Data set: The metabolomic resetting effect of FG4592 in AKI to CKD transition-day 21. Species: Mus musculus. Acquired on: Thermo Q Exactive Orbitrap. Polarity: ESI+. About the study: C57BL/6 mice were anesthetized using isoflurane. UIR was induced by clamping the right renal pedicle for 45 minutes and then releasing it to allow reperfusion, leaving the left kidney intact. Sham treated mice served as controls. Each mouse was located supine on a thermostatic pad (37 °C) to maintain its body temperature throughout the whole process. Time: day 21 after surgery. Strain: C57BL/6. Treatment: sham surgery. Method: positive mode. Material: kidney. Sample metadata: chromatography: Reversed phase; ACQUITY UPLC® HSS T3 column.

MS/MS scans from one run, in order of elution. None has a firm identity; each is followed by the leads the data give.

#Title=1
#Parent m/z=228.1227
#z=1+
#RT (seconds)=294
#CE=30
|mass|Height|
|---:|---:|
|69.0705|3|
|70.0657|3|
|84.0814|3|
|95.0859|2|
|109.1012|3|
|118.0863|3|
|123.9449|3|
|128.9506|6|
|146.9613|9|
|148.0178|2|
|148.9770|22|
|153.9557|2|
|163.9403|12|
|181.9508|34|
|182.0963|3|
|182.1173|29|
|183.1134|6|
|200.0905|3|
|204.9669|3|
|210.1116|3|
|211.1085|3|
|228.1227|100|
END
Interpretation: The ion is C11H18NO4+. May be an in-source fragment.

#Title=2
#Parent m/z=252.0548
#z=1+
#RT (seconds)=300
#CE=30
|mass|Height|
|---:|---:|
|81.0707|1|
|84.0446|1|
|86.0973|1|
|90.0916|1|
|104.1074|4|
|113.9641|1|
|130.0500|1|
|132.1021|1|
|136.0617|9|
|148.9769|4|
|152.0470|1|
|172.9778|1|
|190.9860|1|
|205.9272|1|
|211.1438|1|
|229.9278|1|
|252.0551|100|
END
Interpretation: Fragments with one fitting formula: 132.1021 C6H14NO2+, 130.0500 C5H8NO3+, 90.0916 C4H12NO+, 84.0446 C4H6NO+.

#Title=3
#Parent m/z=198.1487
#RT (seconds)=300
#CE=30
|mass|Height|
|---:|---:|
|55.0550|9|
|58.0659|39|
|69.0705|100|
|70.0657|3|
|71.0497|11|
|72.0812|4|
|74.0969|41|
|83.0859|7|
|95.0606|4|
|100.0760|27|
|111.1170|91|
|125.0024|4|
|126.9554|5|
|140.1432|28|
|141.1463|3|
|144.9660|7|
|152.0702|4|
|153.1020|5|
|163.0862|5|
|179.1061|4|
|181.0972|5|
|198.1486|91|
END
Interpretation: Best ion formula, uncertain: C11H20NO2+. The spectrum may be mixed.
Fragment ions: 198.1486: C11H20NO2+ precursor | 140.1432: C9H18N+ | 111.1170: C8H15+ | 100.0760: C5H10NO+ | 83.0859: C6H11+ | 74.0969: C4H12N+ | 72.0812: C4H10N+ | 71.0497: C4H7O+ | 69.0705: C5H9+ | 58.0659: C3H8N+ | 55.0550: C4H7+

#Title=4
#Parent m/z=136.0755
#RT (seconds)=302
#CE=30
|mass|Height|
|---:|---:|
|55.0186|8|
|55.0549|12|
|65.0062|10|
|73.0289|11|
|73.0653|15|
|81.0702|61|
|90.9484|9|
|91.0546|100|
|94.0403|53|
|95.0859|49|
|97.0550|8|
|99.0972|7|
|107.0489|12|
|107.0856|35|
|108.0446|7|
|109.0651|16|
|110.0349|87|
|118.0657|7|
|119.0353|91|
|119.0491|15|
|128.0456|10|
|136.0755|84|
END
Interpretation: The ion is C8H10NO+. The spectrum may be mixed.

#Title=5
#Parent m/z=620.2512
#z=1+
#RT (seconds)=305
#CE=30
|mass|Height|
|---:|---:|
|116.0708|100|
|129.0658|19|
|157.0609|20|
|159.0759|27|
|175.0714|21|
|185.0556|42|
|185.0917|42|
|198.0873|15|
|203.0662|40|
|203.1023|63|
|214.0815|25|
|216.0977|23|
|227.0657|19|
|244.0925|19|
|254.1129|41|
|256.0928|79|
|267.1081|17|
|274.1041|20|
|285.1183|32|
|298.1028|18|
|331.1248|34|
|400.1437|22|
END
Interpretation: Fragments with one fitting formula: 157.0609 C6H9N2O3+, 129.0658 C5H9N2O2+, 116.0708 C5H10NO2+. Formula candidates: C23H38N7O13+ 0.27.

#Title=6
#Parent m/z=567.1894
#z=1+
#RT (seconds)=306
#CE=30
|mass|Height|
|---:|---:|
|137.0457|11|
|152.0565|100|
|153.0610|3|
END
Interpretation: Best ion formula, uncertain: C20H27N10O10+. Another ion of the same compound would help confirm this.

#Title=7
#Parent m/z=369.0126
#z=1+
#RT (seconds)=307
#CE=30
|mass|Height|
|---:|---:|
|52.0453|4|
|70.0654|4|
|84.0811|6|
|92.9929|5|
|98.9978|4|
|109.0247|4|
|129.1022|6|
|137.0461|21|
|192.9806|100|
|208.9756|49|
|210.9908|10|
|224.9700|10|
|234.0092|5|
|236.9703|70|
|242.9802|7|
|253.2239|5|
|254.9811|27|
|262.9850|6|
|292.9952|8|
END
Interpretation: Reads as inorganic or metal-containing ion.

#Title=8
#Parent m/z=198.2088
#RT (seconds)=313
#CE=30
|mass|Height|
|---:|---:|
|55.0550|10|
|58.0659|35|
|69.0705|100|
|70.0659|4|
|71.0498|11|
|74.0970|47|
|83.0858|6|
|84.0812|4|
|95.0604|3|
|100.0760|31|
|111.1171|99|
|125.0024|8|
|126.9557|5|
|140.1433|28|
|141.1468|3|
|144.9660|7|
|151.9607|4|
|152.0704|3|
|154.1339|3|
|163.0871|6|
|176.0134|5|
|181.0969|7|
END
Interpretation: Fragments with one fitting formula: 140.1433 C9H18N+. The spectrum may be mixed.

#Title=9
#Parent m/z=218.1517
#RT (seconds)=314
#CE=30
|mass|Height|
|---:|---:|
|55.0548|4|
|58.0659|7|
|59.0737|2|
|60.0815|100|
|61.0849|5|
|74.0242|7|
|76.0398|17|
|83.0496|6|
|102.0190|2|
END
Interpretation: Fragments with one fitting formula: 83.0496 C5H7O+, 76.0398 C2H6NO2+, 74.0242 C2H4NO2+, 60.0815 C3H10N+. The spectrum may be mixed.

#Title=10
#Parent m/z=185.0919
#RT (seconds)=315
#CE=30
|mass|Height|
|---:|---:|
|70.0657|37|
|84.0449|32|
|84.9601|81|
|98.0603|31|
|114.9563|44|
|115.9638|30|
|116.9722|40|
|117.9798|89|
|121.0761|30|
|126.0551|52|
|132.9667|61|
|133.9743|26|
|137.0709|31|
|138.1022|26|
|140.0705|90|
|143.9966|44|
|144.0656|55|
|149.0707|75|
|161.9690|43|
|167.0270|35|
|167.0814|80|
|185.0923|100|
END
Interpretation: Best ion formula, uncertain: C8H13N2O3+.
Fragment ions: 185.0923: C8H13N2O3+ precursor | 167.0814: C8H11N2O2+ | 149.0707: C8H9N2O+ | 144.0656: C6H10NO3+ | 140.0705: C7H10NO2+ | 137.0709: C7H9N2O+ | 126.0551: C6H8NO2+ | 121.0761: C7H9N2+ | 98.0603: C5H8NO+ | 84.0449: C4H6NO+ | 70.0657: C4H8N+

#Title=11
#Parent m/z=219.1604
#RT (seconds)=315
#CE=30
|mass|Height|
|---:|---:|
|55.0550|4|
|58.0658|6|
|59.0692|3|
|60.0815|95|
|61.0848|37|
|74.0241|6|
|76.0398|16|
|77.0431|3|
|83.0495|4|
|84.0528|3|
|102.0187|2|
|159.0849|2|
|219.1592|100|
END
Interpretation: Fragments with one fitting formula: 60.0815 C3H10N+, 58.0658 C3H8N+.

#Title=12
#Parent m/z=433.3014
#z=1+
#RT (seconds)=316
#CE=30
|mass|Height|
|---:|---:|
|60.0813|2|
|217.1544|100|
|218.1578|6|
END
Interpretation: Best ion formula, uncertain: C20H41N4O6+.
Fragment ions: 217.1544: C10H21N2O3+

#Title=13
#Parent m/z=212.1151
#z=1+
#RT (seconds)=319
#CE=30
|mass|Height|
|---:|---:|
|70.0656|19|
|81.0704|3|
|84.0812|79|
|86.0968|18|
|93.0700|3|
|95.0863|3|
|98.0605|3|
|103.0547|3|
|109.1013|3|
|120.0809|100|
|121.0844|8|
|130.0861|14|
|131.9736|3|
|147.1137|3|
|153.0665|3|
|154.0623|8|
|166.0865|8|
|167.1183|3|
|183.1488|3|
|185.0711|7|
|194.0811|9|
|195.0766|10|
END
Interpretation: Fragments with one fitting formula: 120.0809 C8H10N+, 86.0968 C5H12N+, 84.0812 C5H10N+, 70.0656 C4H8N+.

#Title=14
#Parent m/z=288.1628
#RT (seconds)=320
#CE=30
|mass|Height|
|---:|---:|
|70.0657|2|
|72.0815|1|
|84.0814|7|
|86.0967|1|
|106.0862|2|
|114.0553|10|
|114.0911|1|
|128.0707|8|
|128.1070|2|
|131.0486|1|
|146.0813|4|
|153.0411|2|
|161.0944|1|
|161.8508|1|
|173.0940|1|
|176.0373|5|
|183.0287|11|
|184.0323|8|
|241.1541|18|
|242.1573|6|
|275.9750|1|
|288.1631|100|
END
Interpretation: Fragments with one fitting formula: 146.0813 C6H12NO3+, 128.1070 C7H14NO+, 128.0707 C6H10NO2+, 114.0553 C5H8NO2+, 106.0862 C4H12NO2+, 86.0967 C5H12N+, 84.0814 C5H10N+, 72.0815 C4H10N+, 70.0657 C4H8N+.

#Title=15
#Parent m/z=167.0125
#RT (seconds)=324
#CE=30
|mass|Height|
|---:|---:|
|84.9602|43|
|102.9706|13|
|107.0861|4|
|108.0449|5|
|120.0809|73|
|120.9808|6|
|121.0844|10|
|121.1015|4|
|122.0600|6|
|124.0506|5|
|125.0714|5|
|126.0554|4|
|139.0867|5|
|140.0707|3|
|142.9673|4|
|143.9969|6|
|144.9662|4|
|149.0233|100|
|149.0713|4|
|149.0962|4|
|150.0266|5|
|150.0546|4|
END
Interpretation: Unknown. The spectrum may be mixed.

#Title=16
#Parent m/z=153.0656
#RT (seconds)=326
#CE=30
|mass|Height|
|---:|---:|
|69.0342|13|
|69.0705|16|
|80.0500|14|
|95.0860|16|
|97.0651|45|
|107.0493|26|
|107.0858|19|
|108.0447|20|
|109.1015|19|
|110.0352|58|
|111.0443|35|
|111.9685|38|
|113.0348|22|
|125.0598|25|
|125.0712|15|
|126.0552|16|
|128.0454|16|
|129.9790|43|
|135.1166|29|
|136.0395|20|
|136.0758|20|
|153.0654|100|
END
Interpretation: Ion C7H9N2O2+, likely [M+H]+ of C7H8N2O2; structure open. The spectrum may be mixed.

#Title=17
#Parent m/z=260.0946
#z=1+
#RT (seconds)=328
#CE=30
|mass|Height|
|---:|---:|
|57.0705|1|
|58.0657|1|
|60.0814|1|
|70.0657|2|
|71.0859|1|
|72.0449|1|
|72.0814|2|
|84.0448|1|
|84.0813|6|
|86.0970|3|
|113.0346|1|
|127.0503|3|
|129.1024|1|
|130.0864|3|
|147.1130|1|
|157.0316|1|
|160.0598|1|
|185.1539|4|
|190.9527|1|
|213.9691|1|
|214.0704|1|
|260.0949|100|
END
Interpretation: Fragments with one fitting formula: 130.0864 C6H12NO2+, 86.0970 C5H12N+, 84.0813 C5H10N+, 84.0448 C4H6NO+, 72.0814 C4H10N+, 72.0449 C3H6NO+, 71.0859 C5H11+, 70.0657 C4H8N+, 60.0814 C3H10N+, 58.0657 C3H8N+, 57.0705 C4H9+.

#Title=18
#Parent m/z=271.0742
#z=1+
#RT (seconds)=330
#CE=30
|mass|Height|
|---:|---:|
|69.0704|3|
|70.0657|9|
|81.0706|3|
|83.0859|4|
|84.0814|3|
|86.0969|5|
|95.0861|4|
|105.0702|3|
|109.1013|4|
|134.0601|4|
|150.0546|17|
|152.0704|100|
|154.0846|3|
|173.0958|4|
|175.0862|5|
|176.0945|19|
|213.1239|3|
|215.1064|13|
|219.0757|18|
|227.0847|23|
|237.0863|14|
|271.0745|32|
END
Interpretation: Ion C11H15N2O4S+, likely [M+H]+ of C11H14N2O4S; structure open.
Ranked candidates for C11H14N2O4S [M+H]+: Cc1ncc(CO)c(C2NC(C(=O)O)CS2)c1O 0.23 | Cc1ncc(CO)c(C=NC(CS)C(=O)O)c1O (in silico) 0.04 | other 0.73
Fragment ions: 271.0745: C11H15N2O4S+ precursor | 227.0847: C10H15N2O2S+ | 176.0945: C10H12N2O+• | 175.0862: C10H11N2O+ | 152.0704: C8H10NO2+ | 150.0546: C8H8NO2+ | 134.0601: C8H8NO+ | 86.0969: C5H12N+ | 83.0859: C6H11+ | 70.0657: C4H8N+

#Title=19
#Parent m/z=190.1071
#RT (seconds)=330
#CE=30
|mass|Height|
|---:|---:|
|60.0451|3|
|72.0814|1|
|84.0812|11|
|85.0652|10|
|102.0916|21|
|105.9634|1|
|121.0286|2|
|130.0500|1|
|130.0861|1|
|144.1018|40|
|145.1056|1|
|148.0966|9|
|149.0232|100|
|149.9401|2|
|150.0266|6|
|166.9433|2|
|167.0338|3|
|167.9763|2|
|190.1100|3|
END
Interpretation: The ion is C8H16NO4+. Much of the strong signal is not assigned to this ion. The spectrum may be mixed.

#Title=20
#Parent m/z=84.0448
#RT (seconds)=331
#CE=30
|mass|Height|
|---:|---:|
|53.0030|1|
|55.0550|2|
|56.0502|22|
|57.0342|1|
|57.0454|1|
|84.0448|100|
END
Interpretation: Ion C4H6NO+, likely [M+H]+ of C4H5NO; structure open.
Fragment ions: 84.0448: C4H6NO+ precursor | 57.0342: C3H5O+ | 56.0502: C3H6N+ | 53.0030: C3HO+

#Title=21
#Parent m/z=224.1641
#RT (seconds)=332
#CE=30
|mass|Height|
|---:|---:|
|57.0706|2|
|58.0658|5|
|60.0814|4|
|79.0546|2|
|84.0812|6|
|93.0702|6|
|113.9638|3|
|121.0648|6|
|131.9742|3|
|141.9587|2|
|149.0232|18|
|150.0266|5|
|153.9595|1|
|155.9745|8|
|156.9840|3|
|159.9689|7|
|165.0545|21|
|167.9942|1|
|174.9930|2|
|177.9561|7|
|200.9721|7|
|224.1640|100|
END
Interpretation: The ion is C13H22NO2+. The spectrum may be mixed.

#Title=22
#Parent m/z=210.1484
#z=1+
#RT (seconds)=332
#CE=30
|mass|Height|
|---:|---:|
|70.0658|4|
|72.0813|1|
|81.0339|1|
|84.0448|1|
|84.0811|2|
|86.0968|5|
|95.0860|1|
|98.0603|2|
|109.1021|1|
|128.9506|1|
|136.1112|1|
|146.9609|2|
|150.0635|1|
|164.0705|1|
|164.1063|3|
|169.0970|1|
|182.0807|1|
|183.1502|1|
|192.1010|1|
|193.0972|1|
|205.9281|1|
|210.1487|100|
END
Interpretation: Best ion formula, uncertain: C12H20NO2+.
Fragment ions: 210.1487: C12H20NO2+ precursor | 109.1021: C8H13+ | 98.0603: C5H8NO+ | 95.0860: C7H11+ | 86.0968: C5H12N+ | 84.0811: C5H10N+ | 84.0448: C4H6NO+ | 81.0339: C5H5O+ | 72.0813: C4H10N+ | 70.0658: C4H8N+
